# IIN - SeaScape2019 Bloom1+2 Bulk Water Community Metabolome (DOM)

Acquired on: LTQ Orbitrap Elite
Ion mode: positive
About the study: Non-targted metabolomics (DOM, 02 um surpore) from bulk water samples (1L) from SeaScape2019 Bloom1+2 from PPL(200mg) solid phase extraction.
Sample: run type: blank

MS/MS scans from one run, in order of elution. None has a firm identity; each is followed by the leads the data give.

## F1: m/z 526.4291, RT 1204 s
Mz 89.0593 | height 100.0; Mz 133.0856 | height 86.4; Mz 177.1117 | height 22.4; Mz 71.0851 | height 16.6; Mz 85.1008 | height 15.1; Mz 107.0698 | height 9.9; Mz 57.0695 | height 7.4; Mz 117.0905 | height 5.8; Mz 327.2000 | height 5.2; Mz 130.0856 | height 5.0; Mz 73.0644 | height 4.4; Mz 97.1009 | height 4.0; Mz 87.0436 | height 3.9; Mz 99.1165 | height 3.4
[M+NH4]+ of C27H56O8; a weak lead is CCCCCCCCCCCCCOCCOCCOCCOCCOCCOCCOCCO or something close to it. Likely class: Organooxygen compounds. Confidence 0.68.
Structure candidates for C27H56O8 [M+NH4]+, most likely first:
  68% CCCCCCCCCCCCCOCCOCCOCCOCCOCCOCCOCCO
  4% CC(C)CCCCCCCCCCOCCOCCOCCOCCOCCOCCOCCO
  28% none of these
Annotated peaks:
  327.2000 C14H31O8+
  117.0905 C6H13O2+
  107.0698 C4H11O3+
  97.1009 C7H13+
  85.1008 C6H13+
  73.0644 C4H9O+
  71.0851 C5H11+
  57.0695 C4H9+

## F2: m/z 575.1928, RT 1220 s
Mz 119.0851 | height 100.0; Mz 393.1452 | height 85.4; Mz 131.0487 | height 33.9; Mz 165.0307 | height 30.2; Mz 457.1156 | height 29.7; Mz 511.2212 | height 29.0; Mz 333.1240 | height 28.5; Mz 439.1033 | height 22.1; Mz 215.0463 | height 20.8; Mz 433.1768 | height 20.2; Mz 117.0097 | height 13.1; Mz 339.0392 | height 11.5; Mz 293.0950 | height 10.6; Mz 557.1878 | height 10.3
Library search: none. No confident formula. Fragments with one fitting formula: 119.0851 C9H11+.

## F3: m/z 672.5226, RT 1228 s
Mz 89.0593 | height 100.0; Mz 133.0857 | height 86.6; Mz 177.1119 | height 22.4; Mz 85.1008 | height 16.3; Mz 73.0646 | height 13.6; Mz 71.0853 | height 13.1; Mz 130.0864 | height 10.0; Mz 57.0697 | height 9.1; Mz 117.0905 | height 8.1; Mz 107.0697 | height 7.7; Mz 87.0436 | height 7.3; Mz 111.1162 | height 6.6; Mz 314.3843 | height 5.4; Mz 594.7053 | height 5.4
[M+NH4]+ of C34H70O11; a weak lead is CCCCCCCCCCCCCCOCCOCCOCCOCCOCCOCCOCCOCCOCCOCCO or something close to it. Likely class: Organooxygen compounds. Confidence 0.58.
Structure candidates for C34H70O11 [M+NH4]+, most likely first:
  58% CCCCCCCCCCCCCCOCCOCCOCCOCCOCCOCCOCCOCCOCCOCCO
  42% none of these
Annotated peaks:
  177.1119 C8H17O4+
  133.0857 C6H13O3+
  117.0905 C6H13O2+
  111.1162 C8H15+
  107.0697 C4H11O3+
  89.0593 C4H9O2+
  87.0436 C4H7O2+
  85.1008 C6H13+
  73.0646 C4H9O+
  71.0853 C5H11+
  57.0697 C4H9+

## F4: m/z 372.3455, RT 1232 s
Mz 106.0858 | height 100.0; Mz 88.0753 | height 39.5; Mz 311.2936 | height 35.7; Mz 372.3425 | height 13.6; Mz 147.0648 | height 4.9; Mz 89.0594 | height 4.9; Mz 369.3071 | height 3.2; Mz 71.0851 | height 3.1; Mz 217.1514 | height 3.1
[M+H]+ of C22H45NO3; probably N,N-bis(2-hydroxyethyl)octadecanamide, CCCCCCCCCCCCCCCCCC(=O)N(CCO)CCO or a near isomer. Likely class: Fatty Acyls. Confidence 0.75.
Structure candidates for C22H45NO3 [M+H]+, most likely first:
  75% N,N-bis(2-hydroxyethyl)octadecanamide, CCCCCCCCCCCCCCCCCC(=O)N(CCO)CCO
  25% none of these
Annotated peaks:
  372.3425 C22H46NO3+ precursor
  311.2936 C20H39O2+ loss of C2H7NO
  106.0858 C4H12NO2+
  88.0753 C4H10NO+

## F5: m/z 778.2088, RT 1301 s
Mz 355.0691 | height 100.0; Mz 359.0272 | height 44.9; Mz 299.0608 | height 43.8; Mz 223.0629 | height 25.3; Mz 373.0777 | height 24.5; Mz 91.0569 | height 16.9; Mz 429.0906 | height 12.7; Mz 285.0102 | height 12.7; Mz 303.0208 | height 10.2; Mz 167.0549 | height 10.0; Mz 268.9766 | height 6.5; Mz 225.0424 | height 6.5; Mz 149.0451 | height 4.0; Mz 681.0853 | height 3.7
Reads as siloxane background ion. Confidence 0.95.

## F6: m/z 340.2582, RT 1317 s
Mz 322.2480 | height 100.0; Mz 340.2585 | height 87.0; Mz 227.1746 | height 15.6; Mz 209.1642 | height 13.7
[M+H]+ of C18H33N3O3, probably O=C1CCCCCNC(=O)CCCCCNC(=O)CCCCCN1. Likely class: Lactams. Confidence 0.75.
Structure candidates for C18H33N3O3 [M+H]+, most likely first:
  75% O=C1CCCCCNC(=O)CCCCCNC(=O)CCCCCN1
  25% none of these
Annotated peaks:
  340.2585 C18H34N3O3+ precursor
  322.2480 C18H32N3O2+ loss of H2O
  227.1746 C12H23N2O2+
  209.1642 C12H21N2O+

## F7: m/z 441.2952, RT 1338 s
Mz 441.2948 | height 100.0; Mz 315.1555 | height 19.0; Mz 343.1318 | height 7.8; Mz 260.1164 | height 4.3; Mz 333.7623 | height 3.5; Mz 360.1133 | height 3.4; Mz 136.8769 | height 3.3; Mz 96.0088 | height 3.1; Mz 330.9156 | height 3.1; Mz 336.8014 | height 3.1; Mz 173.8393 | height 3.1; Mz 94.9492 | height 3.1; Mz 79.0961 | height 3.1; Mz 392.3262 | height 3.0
Ion formula C26H42NaO4+; adduct and structure open. Another ion of the same compound would help confirm this.

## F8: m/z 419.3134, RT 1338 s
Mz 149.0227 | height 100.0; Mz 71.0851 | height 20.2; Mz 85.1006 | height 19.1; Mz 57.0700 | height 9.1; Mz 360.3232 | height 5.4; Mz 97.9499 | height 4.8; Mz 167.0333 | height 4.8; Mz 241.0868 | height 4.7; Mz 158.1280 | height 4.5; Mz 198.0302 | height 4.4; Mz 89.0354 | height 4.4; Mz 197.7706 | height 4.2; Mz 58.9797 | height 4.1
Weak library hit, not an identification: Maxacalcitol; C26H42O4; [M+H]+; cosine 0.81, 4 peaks. Formula candidates: C26H43O4+ 0.86. The first would be C26H42O4 as [M+H]+. Assuming C26H43O4+: assigned ions: 167.0333 C8H7O4+, 149.0227 C8H5O3+, 85.1006 C6H13+, 71.0851 C5H11+, 57.0700 C4H9+.

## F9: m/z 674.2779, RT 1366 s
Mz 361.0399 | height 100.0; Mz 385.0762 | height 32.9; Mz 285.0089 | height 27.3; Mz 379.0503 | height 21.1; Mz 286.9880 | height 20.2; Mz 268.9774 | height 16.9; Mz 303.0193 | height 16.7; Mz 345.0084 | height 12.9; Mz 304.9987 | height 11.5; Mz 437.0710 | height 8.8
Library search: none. Formula candidates: C29H49NNaO13S+ 0.10.

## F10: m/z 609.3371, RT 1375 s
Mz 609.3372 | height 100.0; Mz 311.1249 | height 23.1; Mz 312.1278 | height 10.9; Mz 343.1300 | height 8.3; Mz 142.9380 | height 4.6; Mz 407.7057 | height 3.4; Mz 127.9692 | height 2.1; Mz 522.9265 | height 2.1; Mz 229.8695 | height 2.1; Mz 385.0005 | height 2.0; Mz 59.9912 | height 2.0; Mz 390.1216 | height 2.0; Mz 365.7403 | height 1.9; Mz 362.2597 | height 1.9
Ion formula C34H50NaO8+; adduct and structure open. Another ion of the same compound would help confirm this.

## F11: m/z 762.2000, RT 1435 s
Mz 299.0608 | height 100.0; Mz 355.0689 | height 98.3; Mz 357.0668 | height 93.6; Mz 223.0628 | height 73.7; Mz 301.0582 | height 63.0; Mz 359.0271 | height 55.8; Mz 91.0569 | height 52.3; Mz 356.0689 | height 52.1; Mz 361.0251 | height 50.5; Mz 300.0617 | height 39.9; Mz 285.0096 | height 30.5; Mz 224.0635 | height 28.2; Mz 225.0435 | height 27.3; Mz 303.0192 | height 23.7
Reads as siloxane background ion. Confidence 0.95.

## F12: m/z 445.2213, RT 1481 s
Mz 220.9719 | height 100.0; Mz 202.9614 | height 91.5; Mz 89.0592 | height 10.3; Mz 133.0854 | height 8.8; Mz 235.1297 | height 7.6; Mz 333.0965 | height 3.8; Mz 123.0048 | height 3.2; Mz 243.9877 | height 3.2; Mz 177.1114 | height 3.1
[M+Na]+ of C20H38O7S, probably Docusate, CCCCC(CC)COC(=O)CC(C(=O)OCC(CC)CCCC)S(=O)(=O)O. Likely class: Fatty Acyls. Confidence 0.89.
Structure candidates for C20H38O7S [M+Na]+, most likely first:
  89% Docusate, CCCCC(CC)COC(=O)CC(C(=O)OCC(CC)CCCC)S(=O)(=O)O
  11% none of these
Annotated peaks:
  235.1297 C12H20NaO3+
  220.9719 C4H6NaO7S+
  202.9614 C4H4NaO6S+
  133.0854 C6H13O3+
  89.0592 C4H9O2+

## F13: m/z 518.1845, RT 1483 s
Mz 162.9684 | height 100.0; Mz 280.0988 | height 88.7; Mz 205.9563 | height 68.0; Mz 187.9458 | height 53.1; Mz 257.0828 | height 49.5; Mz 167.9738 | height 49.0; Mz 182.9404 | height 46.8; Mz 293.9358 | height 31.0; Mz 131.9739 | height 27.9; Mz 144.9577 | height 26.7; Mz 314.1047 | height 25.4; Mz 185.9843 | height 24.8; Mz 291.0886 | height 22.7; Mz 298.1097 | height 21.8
Reads as iron adduct ion (FeC16H38N4O11+). Confidence 0.74.

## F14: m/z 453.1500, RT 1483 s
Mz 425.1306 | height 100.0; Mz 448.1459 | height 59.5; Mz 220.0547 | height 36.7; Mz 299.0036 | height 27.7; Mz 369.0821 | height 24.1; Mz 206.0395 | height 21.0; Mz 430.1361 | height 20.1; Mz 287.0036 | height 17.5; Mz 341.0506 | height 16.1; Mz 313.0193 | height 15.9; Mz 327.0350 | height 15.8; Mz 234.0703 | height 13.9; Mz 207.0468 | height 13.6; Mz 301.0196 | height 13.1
Reads as calcium adduct ion (CaC17H30N2O8Na+). Confidence 0.63.

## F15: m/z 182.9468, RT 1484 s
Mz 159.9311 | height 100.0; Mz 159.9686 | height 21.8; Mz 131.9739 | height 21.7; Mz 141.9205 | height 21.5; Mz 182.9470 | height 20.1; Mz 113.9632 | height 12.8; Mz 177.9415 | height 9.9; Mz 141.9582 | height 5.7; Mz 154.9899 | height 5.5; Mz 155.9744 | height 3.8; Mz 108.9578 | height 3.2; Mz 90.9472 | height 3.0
Reads as inorganic or metal-containing ion. Confidence 0.80.

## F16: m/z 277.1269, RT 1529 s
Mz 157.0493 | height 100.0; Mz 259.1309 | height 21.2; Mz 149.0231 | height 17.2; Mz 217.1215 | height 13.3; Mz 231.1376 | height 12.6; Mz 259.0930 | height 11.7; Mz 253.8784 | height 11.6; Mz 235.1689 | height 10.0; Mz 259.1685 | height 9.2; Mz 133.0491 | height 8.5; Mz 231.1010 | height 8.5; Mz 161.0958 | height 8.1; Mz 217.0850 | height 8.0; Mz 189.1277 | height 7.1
[M+H]+ of C12H20O7; probably Triethyl citrate, CCOC(=O)CC(O)(CC(=O)OCC)C(=O)OCC or a near isomer. Confidence 0.75.
Structure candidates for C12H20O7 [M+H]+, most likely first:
  29% Triethyl citrate, CCOC(=O)CC(O)(CC(=O)OCC)C(=O)OCC
  3% diethyl 3-hydroxy-3-(2-methoxyacetyl)pentanedioate, CCOC(=O)CC(O)(CC(=O)OCC)C(=O)COC
  68% none of these
Annotated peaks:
  161.0958 C11H13O+
  157.0493 C7H9O4+
  149.0231 C8H5O3+
  133.0491 C5H9O4+

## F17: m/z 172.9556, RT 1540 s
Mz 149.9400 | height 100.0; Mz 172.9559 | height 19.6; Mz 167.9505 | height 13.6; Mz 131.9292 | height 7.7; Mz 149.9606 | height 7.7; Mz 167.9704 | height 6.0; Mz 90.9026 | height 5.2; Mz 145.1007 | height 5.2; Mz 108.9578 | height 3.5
Reads as inorganic or metal-containing ion. Confidence 0.80.

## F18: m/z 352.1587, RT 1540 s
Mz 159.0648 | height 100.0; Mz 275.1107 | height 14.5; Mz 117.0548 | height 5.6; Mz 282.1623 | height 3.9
Tentative composition C14H26NO9+. This scan alone may not settle the call. Confidence 0.72.
Annotated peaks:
  275.1107 C12H19O7+ loss of C2H7NO2
  159.0648 C7H11O4+
  117.0548 C5H9O3+

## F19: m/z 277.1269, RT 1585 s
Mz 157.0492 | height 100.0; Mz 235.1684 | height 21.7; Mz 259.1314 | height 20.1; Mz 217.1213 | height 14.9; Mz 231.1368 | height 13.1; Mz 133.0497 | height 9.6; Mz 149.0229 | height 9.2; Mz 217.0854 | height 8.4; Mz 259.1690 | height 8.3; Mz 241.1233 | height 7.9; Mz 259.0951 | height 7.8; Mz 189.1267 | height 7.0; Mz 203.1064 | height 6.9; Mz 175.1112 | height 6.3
[M+H]+ of C12H20O7; probably Triethyl citrate, CCOC(=O)CC(O)(CC(=O)OCC)C(=O)OCC or a near isomer. Confidence 0.76.
Structure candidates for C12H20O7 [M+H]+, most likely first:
  29% Triethyl citrate, CCOC(=O)CC(O)(CC(=O)OCC)C(=O)OCC
  3% diethyl 3-hydroxy-3-(2-methoxyacetyl)pentanedioate, CCOC(=O)CC(O)(CC(=O)OCC)C(=O)COC
  68% none of these
Annotated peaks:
  157.0492 C7H9O4+
  149.0229 C8H5O3+
  133.0497 C5H9O4+

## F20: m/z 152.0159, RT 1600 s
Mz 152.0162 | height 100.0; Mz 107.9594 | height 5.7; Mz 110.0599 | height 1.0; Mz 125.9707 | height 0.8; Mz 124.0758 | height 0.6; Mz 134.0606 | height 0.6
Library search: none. No confident formula.
